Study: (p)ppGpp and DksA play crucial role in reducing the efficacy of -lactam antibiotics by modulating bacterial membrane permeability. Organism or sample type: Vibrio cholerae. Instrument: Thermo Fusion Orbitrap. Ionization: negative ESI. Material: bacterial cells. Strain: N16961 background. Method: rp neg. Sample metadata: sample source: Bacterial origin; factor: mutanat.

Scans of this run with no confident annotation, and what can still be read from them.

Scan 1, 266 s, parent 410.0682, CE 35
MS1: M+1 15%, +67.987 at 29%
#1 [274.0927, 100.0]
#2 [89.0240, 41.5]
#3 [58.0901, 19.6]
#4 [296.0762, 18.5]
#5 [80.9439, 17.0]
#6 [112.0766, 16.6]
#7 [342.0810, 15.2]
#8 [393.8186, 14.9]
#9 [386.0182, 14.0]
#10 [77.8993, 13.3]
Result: Not annotated.

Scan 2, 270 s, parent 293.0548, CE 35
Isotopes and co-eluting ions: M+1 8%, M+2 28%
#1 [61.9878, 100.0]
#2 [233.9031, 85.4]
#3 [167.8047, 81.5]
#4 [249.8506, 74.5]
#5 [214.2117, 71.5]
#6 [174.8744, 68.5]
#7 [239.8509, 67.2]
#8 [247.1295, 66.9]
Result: Likely inorganic or metal-containing ion.

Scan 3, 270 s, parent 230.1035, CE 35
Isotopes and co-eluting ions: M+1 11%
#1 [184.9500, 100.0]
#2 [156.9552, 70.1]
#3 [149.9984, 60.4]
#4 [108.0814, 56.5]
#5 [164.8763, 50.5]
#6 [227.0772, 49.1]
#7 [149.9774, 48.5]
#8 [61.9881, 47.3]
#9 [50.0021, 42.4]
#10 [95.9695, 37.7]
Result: Best ion formula, uncertain: C10H16NO5-. This scan alone may not settle the call. Much of the strong signal is not assigned to this ion.

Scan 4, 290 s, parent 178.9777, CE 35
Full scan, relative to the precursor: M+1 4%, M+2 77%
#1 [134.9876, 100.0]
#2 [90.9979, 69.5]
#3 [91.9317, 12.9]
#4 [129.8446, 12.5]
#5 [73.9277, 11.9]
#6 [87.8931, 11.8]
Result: Likely inorganic or metal-containing ion.

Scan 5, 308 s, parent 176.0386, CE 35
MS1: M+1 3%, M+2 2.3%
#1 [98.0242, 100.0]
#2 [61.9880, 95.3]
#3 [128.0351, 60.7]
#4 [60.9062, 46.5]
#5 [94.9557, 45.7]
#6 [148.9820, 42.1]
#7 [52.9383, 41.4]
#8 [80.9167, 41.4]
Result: Best ion formula, uncertain: C6H10NO3S-.
Peak assignments: 98.0242 C4H4NO2- | 128.0351 C5H6NO3-

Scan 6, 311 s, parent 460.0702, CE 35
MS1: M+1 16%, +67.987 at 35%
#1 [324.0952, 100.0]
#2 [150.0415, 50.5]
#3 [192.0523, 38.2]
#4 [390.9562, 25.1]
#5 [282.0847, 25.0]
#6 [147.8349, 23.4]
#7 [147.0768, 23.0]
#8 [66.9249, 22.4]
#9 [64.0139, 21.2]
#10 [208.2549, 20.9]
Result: No confident match or formula.

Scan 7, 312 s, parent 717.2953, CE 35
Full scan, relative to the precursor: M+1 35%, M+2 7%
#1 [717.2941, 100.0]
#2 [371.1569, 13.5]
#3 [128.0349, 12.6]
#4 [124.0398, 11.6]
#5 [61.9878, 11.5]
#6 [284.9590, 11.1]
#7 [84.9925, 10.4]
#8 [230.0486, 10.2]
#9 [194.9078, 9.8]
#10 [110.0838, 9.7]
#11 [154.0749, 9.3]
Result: The ion is C29H45N6O15-. This scan alone may not settle the call.
Peak assignments: 84.9925 C3HO3- | 124.0398 C6H6NO2- | 128.0349 C5H6NO3- | 154.0749 C7H10N2O2-• | 371.1569 C15H23N4O7- | 717.2941 C29H45N6O15- precursor

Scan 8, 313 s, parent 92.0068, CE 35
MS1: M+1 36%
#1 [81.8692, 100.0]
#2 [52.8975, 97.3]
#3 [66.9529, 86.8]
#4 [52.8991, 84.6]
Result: Likely inorganic or metal-containing ion.

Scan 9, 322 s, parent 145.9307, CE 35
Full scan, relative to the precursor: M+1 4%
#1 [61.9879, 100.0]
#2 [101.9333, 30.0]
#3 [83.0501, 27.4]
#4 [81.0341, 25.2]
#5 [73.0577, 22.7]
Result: No annotation.

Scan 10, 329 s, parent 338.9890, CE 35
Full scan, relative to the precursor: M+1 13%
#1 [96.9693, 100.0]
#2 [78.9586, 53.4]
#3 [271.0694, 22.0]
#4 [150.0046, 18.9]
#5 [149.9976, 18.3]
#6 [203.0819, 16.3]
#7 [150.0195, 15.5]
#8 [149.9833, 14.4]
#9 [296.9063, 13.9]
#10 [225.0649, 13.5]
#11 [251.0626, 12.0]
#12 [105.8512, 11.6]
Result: The ion is C6H13O12P2-. This scan alone may not settle the call. Much of the strong signal is not assigned to this ion.

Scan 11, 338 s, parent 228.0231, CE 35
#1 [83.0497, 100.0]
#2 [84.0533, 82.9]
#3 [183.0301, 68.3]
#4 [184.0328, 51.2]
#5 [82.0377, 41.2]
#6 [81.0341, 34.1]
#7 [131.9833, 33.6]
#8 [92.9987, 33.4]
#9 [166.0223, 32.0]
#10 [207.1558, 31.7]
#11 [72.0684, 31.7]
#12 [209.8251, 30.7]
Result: The ion is C9H7O7-. The selected precursor is its M+1 isotope peak.

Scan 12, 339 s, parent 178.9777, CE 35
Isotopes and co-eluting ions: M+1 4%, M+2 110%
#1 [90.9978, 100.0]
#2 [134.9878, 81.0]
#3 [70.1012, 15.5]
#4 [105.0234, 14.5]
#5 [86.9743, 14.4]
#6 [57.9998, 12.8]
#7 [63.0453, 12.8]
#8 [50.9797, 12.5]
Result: Mass differences fit CO2 to 134.9878.

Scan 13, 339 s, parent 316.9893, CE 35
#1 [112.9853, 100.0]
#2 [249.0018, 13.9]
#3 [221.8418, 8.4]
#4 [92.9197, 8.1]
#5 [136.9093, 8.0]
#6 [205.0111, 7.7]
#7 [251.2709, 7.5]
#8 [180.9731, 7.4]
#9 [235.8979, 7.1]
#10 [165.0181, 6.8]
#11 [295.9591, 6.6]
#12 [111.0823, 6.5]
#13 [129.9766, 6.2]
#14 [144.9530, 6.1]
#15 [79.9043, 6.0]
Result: Likely inorganic or metal-containing ion. The spectrum may be mixed.

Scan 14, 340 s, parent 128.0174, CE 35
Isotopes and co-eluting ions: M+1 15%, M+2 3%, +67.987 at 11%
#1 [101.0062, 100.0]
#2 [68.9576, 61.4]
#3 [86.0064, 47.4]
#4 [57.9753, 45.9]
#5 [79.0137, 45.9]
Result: Ion C5H6NOS-, likely [M-H]- of C5H7NOS; structure open. This scan alone may not settle the call.
Peak assignments: 57.9753 CNS- | 86.0064 C3H4NS- | 101.0062 C4H5OS-

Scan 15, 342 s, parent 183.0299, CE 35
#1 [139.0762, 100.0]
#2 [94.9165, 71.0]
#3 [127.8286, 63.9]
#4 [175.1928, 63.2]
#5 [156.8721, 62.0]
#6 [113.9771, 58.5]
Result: Likely inorganic or metal-containing ion. The spectrum may be mixed.

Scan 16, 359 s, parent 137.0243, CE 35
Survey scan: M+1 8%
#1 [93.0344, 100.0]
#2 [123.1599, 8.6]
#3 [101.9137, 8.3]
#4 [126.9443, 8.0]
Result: Ion C7H5O3-, likely [M-H]- of C7H6O3; structure open.
Chance of each structure for C7H6O3 [M-H]-: Salicylic acid, O=C(O)c1ccccc1O (0.34) | none of these (0.66)
Peak assignments: 93.0344 C6H5O-

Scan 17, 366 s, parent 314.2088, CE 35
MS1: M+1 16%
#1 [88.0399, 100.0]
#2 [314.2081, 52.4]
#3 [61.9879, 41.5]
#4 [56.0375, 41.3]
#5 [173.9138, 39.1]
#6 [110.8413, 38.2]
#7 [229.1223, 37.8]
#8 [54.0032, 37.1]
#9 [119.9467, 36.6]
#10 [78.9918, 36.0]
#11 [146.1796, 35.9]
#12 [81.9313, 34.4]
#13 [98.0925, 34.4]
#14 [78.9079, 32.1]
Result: Best ion formula, uncertain: C15H28N3O4-. This scan alone may not settle the call.

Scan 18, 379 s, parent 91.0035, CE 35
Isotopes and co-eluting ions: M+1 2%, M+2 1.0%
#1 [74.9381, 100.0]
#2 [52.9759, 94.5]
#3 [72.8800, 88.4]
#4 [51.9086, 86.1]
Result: Likely inorganic or metal-containing ion.

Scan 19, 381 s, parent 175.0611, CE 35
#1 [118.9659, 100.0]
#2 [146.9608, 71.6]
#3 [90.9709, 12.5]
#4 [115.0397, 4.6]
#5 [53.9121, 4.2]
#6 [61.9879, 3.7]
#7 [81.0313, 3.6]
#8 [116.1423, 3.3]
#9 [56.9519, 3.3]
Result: The ion is C7H11O5-. This scan alone may not settle the call. Much of the strong signal is not assigned to this ion. The spectrum may be mixed.

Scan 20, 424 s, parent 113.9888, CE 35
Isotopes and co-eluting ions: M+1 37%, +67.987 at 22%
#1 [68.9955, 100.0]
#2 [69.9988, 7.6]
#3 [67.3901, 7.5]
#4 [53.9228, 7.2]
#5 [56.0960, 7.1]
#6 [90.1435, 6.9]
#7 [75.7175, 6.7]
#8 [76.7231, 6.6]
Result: Likely Trifluoroacetic acid, O=C(O)C(F)(F)F (C2HF3O2, [M-H]-). The selected precursor is its M+1 isotope peak.

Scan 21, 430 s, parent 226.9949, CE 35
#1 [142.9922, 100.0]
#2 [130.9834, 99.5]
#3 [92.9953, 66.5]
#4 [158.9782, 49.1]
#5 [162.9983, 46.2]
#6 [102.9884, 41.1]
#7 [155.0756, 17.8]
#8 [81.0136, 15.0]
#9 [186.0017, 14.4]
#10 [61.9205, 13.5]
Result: Best ion formula, uncertain: C5H2F7O2-. The call may need more than this one scan. Much of the strong signal is not assigned to this ion. The spectrum may be mixed.

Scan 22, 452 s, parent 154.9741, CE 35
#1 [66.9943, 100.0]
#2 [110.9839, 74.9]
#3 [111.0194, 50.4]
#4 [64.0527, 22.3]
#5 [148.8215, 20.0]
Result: Mass differences fit CO2 to 110.9839.

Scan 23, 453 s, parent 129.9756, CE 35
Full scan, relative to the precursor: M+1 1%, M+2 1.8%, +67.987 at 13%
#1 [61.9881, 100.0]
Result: Likely inorganic or metal-containing ion. This scan alone may not settle the call.

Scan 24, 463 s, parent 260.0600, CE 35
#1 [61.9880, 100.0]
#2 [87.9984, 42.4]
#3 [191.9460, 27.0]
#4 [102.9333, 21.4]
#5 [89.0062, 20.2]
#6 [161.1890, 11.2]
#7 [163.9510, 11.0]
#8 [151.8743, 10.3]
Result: Ranked ion formulas (unconfirmed): C10H14NO5S- (52% of fragment height). The spectrum may be mixed.

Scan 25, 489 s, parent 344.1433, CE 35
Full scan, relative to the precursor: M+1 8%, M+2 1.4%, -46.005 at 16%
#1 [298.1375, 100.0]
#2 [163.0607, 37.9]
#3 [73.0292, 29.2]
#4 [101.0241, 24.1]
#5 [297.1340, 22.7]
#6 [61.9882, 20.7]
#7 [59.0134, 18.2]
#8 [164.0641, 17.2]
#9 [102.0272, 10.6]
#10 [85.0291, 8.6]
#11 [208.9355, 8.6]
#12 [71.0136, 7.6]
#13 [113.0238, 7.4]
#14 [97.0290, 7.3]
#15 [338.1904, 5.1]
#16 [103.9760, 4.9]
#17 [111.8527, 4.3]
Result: Best ion formula, uncertain: C16H23O8-. The selected precursor is its M+1 isotope peak.
